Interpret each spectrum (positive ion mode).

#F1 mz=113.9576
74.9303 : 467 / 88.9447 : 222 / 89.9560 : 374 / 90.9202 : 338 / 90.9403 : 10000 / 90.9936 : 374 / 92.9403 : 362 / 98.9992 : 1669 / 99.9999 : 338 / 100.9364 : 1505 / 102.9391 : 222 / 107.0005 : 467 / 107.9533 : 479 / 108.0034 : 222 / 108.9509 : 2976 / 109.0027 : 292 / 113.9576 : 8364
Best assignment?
Likely inorganic or metal-containing ion. Estimated probability 0.80. RT = 12.2 min

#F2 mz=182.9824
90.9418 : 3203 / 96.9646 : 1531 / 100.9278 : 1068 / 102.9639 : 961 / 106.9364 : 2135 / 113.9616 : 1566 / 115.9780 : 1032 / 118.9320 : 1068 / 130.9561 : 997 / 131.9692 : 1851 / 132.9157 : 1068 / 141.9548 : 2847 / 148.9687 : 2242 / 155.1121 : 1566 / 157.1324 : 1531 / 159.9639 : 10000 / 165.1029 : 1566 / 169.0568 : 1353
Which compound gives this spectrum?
Likely inorganic or metal-containing ion. This scan alone may not settle the call. Estimated probability 0.64. RT = 11.3 min

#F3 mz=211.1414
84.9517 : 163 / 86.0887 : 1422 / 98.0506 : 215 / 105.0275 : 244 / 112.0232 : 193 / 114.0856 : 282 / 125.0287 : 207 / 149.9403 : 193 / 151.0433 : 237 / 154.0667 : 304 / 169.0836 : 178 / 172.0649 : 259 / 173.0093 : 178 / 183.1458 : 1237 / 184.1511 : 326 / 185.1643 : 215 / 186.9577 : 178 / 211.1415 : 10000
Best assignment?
Neutral losses: CO to 183.1458. No formula scored well. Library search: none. RT = 11.3 min

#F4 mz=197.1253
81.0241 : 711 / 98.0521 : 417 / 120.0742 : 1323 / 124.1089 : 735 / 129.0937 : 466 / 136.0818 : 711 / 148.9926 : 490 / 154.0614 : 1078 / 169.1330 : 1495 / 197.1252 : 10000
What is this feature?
Best ion formula, uncertain: C8H18N2NaO2+. This scan alone may not settle the call. RT = 11.9 min

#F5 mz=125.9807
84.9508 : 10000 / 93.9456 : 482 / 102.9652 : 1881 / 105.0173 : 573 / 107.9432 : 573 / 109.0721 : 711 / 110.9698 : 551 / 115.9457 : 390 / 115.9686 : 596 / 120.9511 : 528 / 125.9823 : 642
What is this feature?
Likely inorganic or metal-containing ion. This scan alone may not settle the call. Estimated probability 0.75. RT = 12.4 min

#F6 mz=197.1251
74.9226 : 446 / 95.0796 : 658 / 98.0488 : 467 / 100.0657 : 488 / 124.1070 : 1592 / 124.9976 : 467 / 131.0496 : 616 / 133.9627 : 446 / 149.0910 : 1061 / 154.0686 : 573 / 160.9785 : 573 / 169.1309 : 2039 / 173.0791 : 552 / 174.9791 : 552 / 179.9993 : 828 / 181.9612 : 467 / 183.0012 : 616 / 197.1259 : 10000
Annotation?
Neutral losses: CO to 169.1309. Low-mass fragments fit 149.0910 C5H13N2O3+. No formula scored well. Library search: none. RT = 12.4 min

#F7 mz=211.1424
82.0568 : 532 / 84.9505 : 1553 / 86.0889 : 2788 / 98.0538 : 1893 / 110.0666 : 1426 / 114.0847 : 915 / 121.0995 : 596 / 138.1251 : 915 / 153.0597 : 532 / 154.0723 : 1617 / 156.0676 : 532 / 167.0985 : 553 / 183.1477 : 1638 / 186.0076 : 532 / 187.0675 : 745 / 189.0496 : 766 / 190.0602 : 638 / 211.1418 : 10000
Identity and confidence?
Composition C11H19N2O2+; not identified further. This scan alone may not settle the call. RT = 13.0 min

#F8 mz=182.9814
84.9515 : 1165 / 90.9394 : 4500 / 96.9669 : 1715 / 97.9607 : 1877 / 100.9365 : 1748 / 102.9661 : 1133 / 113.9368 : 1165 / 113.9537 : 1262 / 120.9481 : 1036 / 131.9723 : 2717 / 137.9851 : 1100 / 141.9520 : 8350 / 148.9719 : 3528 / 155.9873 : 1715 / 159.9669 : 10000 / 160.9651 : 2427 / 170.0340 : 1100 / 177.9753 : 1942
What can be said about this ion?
Likely inorganic or metal-containing ion. This scan alone may not settle the call. Estimated probability 0.78. RT = 12.3 min

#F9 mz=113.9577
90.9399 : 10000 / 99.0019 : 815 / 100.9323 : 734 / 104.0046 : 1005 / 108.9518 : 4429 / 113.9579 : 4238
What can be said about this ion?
Likely inorganic or metal-containing ion. Estimated probability 0.80. RT = 10.7 min

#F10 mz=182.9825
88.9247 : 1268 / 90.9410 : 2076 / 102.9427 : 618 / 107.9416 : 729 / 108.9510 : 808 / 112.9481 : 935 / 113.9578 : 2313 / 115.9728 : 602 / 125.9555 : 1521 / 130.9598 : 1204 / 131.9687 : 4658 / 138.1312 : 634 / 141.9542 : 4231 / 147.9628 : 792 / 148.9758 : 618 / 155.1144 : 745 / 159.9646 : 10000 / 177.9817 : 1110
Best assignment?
Likely inorganic or metal-containing ion. Estimated probability 0.80. RT = 10.7 min

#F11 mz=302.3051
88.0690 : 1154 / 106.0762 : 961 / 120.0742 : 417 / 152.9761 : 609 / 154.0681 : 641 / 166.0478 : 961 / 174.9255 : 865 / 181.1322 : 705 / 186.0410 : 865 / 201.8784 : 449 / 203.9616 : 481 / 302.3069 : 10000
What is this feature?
Best ion formula, uncertain: C18H40NO2+. RT = 11.6 min

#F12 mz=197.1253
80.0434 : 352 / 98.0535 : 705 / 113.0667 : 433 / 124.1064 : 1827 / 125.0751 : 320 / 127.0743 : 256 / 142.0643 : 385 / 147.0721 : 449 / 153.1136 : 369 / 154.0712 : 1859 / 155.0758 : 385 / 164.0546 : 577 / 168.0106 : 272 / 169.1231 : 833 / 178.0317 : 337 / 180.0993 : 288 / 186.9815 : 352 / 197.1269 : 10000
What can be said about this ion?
Neutral losses: NH3 to 180.0993. No formula scored well. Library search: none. RT = 11.3 min

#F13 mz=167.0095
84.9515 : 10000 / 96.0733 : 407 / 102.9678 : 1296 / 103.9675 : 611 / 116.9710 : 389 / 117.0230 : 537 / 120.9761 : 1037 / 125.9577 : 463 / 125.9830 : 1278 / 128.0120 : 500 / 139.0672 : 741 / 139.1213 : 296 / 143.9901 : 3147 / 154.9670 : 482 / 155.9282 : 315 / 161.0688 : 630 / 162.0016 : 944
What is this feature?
Likely inorganic or metal-containing ion. Estimated probability 0.80. RT = 12.4 min

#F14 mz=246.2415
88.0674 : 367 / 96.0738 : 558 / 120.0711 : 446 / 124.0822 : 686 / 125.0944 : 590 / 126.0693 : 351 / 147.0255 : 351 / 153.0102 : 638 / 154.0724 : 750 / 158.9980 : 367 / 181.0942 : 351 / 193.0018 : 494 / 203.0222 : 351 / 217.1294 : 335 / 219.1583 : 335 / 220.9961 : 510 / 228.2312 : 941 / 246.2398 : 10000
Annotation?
Composition C14H32NO2+; not identified further. This scan alone may not settle the call. RT = 11.4 min

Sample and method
Study organism: Homo sapiens
Mass spectrometer: maXis
Preparation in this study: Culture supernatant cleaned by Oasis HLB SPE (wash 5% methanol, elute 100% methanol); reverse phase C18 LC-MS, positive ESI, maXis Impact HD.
This injection: strain: Staphylococcus epidermidis M23864:W2; medium: tryptic soy broth; setting: aerobic; method: C18 reverse phase, positive ESI, maXis Impact HD; material: culture supernatant; extract: SPE, 100% methanol elution
Project: HMP cultures full set
